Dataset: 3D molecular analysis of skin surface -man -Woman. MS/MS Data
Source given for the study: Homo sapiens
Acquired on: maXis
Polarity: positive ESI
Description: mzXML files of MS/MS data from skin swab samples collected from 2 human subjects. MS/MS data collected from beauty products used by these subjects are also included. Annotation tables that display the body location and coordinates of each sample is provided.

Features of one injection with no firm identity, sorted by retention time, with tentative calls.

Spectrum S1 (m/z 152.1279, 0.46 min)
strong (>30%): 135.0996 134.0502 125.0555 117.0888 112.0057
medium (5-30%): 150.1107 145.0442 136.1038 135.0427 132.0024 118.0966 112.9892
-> Ion formula probably C6H18NO3+. This spectrum alone may not be enough to confirm it. Much of the strong signal is not assigned to this ion.

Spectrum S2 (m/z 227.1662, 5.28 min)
strong (>30%): 195.1369 [C12H19O2+ (CH4O lost)] 135.1153 [C10H15+ (C3H8O3 lost)]
medium (5-30%): 210.1637 209.1530 [C13H21O2+ (H2O lost)] 197.1541 [C12H21O2+ (CH2O lost)] 196.1398 177.1233 173.8191 153.1270 [C10H17O+ (C3H6O2 lost)] 153.0885 151.1189 150.1313 149.1306 111.0770 107.0836 97.0595 93.0698 [C7H9+] 91.0539 [C7H7+]
-> [M+H]+ of C13H22O3; best candidate, uncertain: Methyl dihydrojasmonate, CCCCCC1C(=O)CCC1CC(=O)OC.
Candidates for C13H22O3 [M+H]+, with the chance of each: Methyl dihydrojasmonate, CCCCCC1C(=O)CCC1CC(=O)OC (0.58); methyl 2-[2-(3-methylbutyl)-3-oxocyclopentyl]acetate, COC(=O)CC1CCC(=O)C1CCC(C)C (0.07); something else (0.35)

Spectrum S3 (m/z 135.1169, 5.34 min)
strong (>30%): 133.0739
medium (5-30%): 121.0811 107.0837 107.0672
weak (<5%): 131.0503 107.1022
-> Ion formula probably C10H15+. Possibly formed in the source. Much of the strong signal is not assigned to this ion.

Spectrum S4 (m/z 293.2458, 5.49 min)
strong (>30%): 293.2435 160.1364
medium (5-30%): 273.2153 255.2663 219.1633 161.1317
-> Likely Edetol, CC(O)CN(CCN(CC(C)O)CC(C)O)CC(C)O (C14H32N2O4, [M+H]+). Much of the strong signal is not assigned to this ion.

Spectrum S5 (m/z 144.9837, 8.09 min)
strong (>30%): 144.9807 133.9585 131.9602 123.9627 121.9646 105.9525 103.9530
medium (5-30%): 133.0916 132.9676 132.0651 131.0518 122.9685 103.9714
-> Reads as inorganic or metal-containing ion.

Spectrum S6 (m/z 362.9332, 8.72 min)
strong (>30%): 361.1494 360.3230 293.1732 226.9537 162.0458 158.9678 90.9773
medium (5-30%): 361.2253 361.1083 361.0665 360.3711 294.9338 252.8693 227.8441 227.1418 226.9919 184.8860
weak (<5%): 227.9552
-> Reads as inorganic or metal-containing ion. A better scan would help confirm this.

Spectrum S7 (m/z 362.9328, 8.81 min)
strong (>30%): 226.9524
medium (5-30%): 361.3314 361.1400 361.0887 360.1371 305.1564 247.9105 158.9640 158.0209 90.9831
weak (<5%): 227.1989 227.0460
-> Reads as inorganic or metal-containing ion.

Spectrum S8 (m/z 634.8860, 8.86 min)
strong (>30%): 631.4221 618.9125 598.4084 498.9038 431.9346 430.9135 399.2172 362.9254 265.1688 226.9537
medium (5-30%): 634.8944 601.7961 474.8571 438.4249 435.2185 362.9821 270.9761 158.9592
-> Reads as inorganic or metal-containing ion.

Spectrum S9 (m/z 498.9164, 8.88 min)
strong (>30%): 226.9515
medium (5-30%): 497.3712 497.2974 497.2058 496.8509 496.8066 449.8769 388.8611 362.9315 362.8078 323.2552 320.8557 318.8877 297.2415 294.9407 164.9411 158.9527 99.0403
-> Reads as inorganic or metal-containing ion.

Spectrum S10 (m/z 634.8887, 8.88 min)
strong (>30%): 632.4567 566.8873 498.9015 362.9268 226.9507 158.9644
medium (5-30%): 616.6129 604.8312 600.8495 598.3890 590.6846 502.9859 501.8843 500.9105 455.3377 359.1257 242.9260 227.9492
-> Reads as inorganic or metal-containing ion.

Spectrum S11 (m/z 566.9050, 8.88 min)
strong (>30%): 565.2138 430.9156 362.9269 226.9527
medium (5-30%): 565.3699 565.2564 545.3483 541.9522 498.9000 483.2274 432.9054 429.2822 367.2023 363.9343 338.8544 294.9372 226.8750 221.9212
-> Reads as inorganic or metal-containing ion.

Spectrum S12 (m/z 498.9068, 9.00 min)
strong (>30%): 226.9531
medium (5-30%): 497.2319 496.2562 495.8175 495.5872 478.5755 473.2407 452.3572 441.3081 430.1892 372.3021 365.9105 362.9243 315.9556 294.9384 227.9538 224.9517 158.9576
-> Reads as inorganic or metal-containing ion.

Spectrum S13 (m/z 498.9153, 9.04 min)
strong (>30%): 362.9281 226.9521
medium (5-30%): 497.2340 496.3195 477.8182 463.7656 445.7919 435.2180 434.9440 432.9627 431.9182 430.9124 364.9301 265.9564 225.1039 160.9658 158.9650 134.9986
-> Reads as inorganic or metal-containing ion.

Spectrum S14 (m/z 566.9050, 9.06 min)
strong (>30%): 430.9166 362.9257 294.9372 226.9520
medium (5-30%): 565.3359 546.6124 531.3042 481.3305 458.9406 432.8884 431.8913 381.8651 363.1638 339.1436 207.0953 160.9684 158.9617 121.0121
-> Reads as inorganic or metal-containing ion.

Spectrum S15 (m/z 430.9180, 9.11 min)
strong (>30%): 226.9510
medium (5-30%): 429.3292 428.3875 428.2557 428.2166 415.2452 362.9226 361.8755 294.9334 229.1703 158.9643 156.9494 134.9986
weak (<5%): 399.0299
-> Reads as inorganic or metal-containing ion.

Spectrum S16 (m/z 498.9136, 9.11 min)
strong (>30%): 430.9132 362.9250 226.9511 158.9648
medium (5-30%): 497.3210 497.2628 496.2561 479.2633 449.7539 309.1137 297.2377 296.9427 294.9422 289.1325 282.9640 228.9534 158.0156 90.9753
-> Reads as inorganic or metal-containing ion.

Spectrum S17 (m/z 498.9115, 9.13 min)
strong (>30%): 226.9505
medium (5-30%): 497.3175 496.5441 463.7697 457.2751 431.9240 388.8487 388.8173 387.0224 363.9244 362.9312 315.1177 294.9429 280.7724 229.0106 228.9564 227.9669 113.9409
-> Reads as inorganic or metal-containing ion.

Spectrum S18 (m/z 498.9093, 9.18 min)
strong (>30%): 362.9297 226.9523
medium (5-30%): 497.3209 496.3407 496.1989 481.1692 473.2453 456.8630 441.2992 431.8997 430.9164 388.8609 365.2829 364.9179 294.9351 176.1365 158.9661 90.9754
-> Reads as inorganic or metal-containing ion.

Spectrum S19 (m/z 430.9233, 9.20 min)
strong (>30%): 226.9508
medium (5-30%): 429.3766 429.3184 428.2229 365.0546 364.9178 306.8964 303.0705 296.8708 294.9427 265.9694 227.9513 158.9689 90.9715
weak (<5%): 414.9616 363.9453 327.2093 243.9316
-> Reads as inorganic or metal-containing ion.

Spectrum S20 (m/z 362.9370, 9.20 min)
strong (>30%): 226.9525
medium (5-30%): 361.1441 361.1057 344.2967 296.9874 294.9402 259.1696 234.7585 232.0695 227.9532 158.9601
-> Reads as inorganic or metal-containing ion.

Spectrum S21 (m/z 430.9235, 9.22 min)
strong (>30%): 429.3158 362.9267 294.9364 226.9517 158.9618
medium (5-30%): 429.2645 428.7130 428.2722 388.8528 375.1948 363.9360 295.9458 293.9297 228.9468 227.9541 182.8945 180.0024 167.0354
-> Reads as inorganic or metal-containing ion.

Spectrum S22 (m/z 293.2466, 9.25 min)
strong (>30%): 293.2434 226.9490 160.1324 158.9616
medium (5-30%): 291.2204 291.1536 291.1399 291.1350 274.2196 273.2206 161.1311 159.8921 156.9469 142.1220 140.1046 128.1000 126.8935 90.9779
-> Likely Edetol, CC(O)CN(CCN(CC(C)O)CC(C)O)CC(C)O (C14H32N2O4, [M+H]+). Much of the strong signal is not assigned to this ion.

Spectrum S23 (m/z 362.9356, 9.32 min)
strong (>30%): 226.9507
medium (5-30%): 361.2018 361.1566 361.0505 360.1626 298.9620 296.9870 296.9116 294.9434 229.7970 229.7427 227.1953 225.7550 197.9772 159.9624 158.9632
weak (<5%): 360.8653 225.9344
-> Reads as inorganic or metal-containing ion.

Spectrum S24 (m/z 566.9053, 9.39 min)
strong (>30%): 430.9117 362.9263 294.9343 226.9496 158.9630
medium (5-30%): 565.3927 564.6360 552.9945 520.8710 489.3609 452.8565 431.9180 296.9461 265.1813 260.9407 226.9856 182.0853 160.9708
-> Reads as inorganic or metal-containing ion.

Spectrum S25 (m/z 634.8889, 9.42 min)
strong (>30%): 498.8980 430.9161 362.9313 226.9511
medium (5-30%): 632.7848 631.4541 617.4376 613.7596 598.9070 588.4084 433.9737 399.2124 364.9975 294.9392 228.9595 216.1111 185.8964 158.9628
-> Reads as inorganic or metal-containing ion.
